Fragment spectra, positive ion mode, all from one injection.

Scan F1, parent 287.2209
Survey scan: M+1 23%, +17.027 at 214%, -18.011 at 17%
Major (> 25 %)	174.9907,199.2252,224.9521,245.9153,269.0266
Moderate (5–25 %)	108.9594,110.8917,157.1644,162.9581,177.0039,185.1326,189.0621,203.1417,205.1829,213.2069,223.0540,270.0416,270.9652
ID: Tentative composition C16H31O4+. This scan alone may not settle the call. Some main peaks are unassigned, so the spectrum may be mixed. Retention 15.3 min. Collision energy 35.

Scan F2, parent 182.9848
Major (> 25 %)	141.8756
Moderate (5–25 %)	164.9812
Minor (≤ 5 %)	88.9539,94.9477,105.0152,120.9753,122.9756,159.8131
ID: Likely inorganic or metal-containing ion. (p = 0.65). Retention 15.4 min. Collision energy 35.

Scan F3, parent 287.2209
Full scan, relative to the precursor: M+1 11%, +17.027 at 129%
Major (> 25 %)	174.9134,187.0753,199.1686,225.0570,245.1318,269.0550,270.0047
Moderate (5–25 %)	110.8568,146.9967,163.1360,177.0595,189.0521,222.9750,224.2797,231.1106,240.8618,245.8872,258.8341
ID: Tentative composition C16H31O4+. This scan alone may not settle the call. Some main peaks are unassigned, so the spectrum may be mixed. Retention 15.8 min. Collision energy 35.

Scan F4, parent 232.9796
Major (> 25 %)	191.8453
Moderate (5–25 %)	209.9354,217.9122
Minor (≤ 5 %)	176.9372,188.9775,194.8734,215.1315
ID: Likely inorganic or metal-containing ion. This scan alone may not settle the call. (p = 0.78). Retention 15.9 min. Collision energy 35.

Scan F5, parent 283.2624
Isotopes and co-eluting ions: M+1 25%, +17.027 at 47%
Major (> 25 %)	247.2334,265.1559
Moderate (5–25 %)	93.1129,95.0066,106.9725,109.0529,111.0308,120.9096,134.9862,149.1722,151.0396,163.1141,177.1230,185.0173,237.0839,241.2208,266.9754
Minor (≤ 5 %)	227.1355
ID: Tentative composition C18H35O2+. This scan alone may not settle the call. Some main peaks are unassigned, so the spectrum may be mixed. Retention 16.0 min. Collision energy 35.

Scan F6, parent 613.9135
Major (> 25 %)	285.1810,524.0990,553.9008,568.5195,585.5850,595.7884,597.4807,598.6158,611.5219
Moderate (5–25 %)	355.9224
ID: Likely inorganic or metal-containing ion. (p = 0.65) The spectrum may be mixed. Retention 16.3 min. Collision energy 35.

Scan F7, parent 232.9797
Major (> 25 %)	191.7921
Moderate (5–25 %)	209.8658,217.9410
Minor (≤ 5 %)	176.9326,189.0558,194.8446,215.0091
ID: Likely inorganic or metal-containing ion. This scan alone may not settle the call. (p = 0.78). Retention 16.5 min. Collision energy 35.

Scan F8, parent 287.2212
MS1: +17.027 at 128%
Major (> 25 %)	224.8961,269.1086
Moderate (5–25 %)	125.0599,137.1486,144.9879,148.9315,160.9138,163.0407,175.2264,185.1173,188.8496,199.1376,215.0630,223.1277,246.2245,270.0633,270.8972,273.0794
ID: Tentative composition C16H31O4+. Some main peaks are unassigned, so the spectrum may be mixed. Retention 16.6 min. Collision energy 35.

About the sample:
Acquired on: LTQ-FT (Thermo Fisher Scientific)
Run details: a blank or control run
Project: LC-MS analysis of parsley
